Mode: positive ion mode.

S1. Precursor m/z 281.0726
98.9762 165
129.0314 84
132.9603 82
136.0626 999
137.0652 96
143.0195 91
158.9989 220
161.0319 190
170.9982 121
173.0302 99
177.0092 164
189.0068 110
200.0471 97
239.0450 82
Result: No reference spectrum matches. No confident formula. RT = 0.5 min

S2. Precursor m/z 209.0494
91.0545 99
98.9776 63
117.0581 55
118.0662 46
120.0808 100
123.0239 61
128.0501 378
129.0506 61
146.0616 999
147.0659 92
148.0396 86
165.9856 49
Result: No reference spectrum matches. Ranked ion formulas (unconfirmed): C10H10ClN2O+ (score 0.47, explains 70%). Small ions: 128.0501 C9H6N+, 120.0808 C8H10N+, 91.0545 C7H7+. RT = 0.6 min

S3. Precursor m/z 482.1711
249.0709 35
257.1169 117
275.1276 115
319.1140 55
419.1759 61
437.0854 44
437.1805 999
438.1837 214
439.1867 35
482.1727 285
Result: Ion formula probably C21H30NaO11+. The selected precursor is its M+1 isotope peak. (p = 0.76). RT = 1.8 min

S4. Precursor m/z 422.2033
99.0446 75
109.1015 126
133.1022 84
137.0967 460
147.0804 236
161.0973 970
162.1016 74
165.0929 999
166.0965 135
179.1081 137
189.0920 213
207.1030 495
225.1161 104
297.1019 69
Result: Likely formula C18H28O10 ([M+NH4]+, ion C18H32NO10+). (p = 0.96). RT = 3.2 min.
Structure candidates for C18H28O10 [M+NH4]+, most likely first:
CC(=CC=CCC(C)C(O)CC(=O)O)C(=O)OC1OC(CO)C(O)C(O)C1O 0.06
CC(=CC=CCC(C)C(CC(=O)O)OC1OC(CO)C(O)C(O)C1O)C(=O)O 0.04
none of these 0.90
Annotated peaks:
m/z 99.0446 C5H7O2+
m/z 109.1015 C8H13+
m/z 133.1022 C10H13+
m/z 137.0967 C9H13O+
m/z 147.0804 C10H11O+
m/z 161.0973 C11H13O+
m/z 179.1081 C11H15O2+
m/z 189.0920 C12H13O2+
m/z 207.1030 C12H15O3+
m/z 225.1161 C15H15NO+•

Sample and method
Sample origin: Malus domestica
MS platform: maXis
Strain: Ribston Pippin
Method: maXis Impact, C18, positive
Extract: methanol-water (4:1)
Material: apple cider
MassIVE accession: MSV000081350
